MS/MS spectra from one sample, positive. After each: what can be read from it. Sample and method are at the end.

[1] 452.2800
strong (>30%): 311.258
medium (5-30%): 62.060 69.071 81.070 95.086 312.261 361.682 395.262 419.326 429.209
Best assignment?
Low-mass fragments fit 95.086 C7H11+, 81.070 C6H9+, 62.060 C2H8NO+. Tentative formulas, best first: C28H38NO4+ 0.36. Eluted at 349 s.

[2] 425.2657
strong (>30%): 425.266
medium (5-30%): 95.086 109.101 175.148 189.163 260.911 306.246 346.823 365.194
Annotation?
Tentative composition C25H38NaO4+. This ion alone may not settle the call. Eluted at 439 s.

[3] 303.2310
strong (>30%): 303.231 [precursor]
medium (5-30%): 81.070 [C6H9+] 90.976 95.085 [C7H11+] 103.086 107.085 [C8H11+] 121.101 [C9H13+] 131.086 [C10H11+] 133.101 [C10H13+] 135.117 [C10H15+] 175.148 [C13H19+] 183.117 211.125 233.155
What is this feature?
Ion C20H31O2+, likely [M+H]+ of C20H30O2; structure open. Eluted at 445 s.
Chance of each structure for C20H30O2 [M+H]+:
- C=CC1(C)C=C2CCC3C(C)(C(=O)O)CCCC3(C)C2CC1 (0.06)
- (5xi,9xi,13alpha)-Pimara-7,15-dien-18-oic acid, C=CC1(C)CCC2C(=CCC3C(C)(C(=O)O)CCCC23C)C1 (0.04)
- something else (0.90)

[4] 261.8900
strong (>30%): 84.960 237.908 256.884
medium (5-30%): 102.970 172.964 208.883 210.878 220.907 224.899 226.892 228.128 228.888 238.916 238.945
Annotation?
Likely inorganic or metal-containing ion. Eluted at 717 s.

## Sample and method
Species: Rattus
Mass spectrometer: Q Exactive
Preparation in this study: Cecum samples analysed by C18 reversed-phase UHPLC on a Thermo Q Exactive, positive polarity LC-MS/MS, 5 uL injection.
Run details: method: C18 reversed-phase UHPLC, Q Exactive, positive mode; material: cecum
Dataset: SEED - Rat Cecum
